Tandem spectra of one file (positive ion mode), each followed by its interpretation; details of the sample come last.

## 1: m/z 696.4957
Main peaks, >15%: [336.229 [C16H35NO4P+], 361.273 [C23H37O3+], 696.495 [precursor]]
Other peaks, <15%: [203.178 [C15H23+], 238.251, 251.236, 269.227, 484.281 [C25H43NO6P+], 553.508, 555.473 [C37H63O3+ (loss of C2H8NO4P)], 678.489 [C39H69NO6P+ (loss of H2O)], 679.449]
Assignment: A weak lead: PE O-34:5, C39H70NO7P, [M+H]+. (p = 0.54). tR 6.0 min.

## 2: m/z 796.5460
Main peaks, >15%: [361.274 [C23H37O3+], 796.548 [precursor]]
Other peaks, <15%: [184.073 [C5H15NO4P+], 203.180, 338.305 [C21H40NO2+], 385.282, 436.277, 528.273 [C26H43NO8P+], 550.322, 579.530, 580.538, 606.561, 607.554, 611.535, 623.508, 624.503, 624.530, 652.536, 653.537, 655.487, 779.558, 786.500]
Assignment: Likely formula C44H78NO9P ([M+H]+, ion C44H79NO9P+). Class: Glycerophospholipids. (p = 0.89). tR 6.2 min.

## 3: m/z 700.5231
Main peaks, >15%: [337.274 [C21H37O3+], 364.261 [C18H39NO4P+], 700.527 [precursor]]
Other peaks, <15%: [266.284, 279.267 [C19H35O+], 311.258 [C19H35O3+], 313.272 [C19H37O3+], 460.281 [C23H43NO6P+], 559.508 [C37H67O3+ (loss of C2H8NO4P)], 682.519 [C39H73NO6P+ (loss of H2O)]]
Assignment: A weak lead: PE O-34:3, C39H74NO7P, [M+H]+. (p = 0.58). tR 6.8 min.

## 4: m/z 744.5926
Main peaks, >15%: [184.073 [C9H12O4+•], 603.523 [C35H71O7+ (loss of C7H11NO2)], 726.582]
Other peaks, <15%: [264.268 [C18H34N+], 534.538, 546.523 [C36H68NO2+ (loss of C6H14O7)], 564.532 [C36H70NO3+ (loss of C6H12O6)], 601.517 [C39H69O4+ (loss of C3H13NO5)], 602.523 [C39H70O4+•], 629.539]
Assignment: Likely formula C42H81NO9 ([M+H]+, ion C42H82NO9+). A better scan would help confirm this. (p = 0.73). tR 6.6 min.

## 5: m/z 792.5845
Main peaks, >15%: [651.531, 734.566 [C44H79O6P+•]]
Other peaks, <15%: [184.073 [C5H15NO4P+]]
Assignment: Tentative composition C46H83NO7P+. A better scan would help confirm this. (p = 0.52). tR 6.7 min.

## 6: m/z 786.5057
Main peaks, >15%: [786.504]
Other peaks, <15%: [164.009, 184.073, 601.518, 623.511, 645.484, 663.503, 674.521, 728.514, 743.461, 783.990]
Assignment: Tentative composition C43H74NNaO8P+. This ion alone may not settle the call. tR 6.1 min.

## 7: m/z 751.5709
Main peaks, >15%: [568.500, 579.532, 692.495 [C38H72NNaO6P+ (loss of C3H9N)], 751.569 [precursor]]
Other peaks, <15%: [546.521, 749.181]
Assignment: Likely the lipid SM 36:2;O2 (C41H81N2O6P, [M+Na]+). (p = 0.80). tR 6.1 min.

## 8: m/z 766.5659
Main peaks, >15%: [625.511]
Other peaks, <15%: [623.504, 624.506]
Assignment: Tentative composition C44H81NO7P+. A better scan would help confirm this. (p = 0.74). tR 6.3 min.

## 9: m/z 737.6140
Main peaks, >15%: [184.073 [C5H15NO4P+], 185.076, 186.077 [C8H12NO4+]]
Other peaks, <15%: [125.000, 187.081, 735.219]
Assignment: A weak lead: PC O-32:0, C40H82NO7P, [M+NH4]+. (p = 0.61). tR 6.7 min.

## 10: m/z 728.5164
Main peaks, >15%: [669.445 [C35H67NaO8P+ (loss of C3H9N)], 728.518 [precursor]]
Other peaks, <15%: [146.982 [C2H5NaO4P+], 523.471, 545.452, 726.200]
Assignment: Likely formula C38H76NO8P ([M+Na]+, ion C38H76NNaO8P+). Class: Glycerophospholipids. (p = 0.75). tR 6.1 min.

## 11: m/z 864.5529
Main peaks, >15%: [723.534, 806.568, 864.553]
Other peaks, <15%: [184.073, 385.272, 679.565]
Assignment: Tentative composition C51H79NO8P+. tR 6.1 min.

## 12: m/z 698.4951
Main peaks, >15%: [119.085 [C9H11+], 557.495 [C37H65O3+ (loss of C5H3NO4)], 681.468 [C42H65O7+ (loss of NH3)], 698.502 [precursor]]
Other peaks, <15%: [413.325]
Assignment: Tentative composition C42H68NO7+. (p = 0.58). tR 6.1 min.
Possible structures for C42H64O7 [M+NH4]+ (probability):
- CCCCCCCCCCCCCCCCCC(=O)OCC(O)C1OC(c2ccc(C)c(C)c2)OC2COC(c3ccc(C)c(C)c3)OC21 (0.14)
- not listed (0.86)

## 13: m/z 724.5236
Main peaks, >15%: [361.274 [C23H37O3+], 364.261, 583.508 [C39H67O3+ (loss of C2H8NO4P)], 724.525 [precursor]]
Other peaks, <15%: [203.179 [C15H23+], 266.282, 269.227, 279.268 [C19H35O+], 484.281 [C25H43NO6P+], 706.514 [C41H73NO6P+ (loss of H2O)]]
Assignment: A weak lead: PE O-36:5, C41H74NO7P, [M+H]+. (p = 0.59). tR 6.6 min.

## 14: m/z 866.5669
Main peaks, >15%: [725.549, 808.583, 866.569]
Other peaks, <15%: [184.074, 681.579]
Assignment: Ion formula C51H81NO8P+; adduct and structure open. tR 6.5 min.

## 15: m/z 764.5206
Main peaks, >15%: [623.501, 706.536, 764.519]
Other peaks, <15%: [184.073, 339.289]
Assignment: Ion formula C43H75NO8P+; adduct and structure open. tR 6.1 min.

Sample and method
Study design: Lipidomics of plasma, kidney, sciatic nerve and retina from control (db/m) and diabetic (db/db) mice. The study compares diabetic with control animals within each tissue to look at microvascular complications.
Run type: pooled QC
Data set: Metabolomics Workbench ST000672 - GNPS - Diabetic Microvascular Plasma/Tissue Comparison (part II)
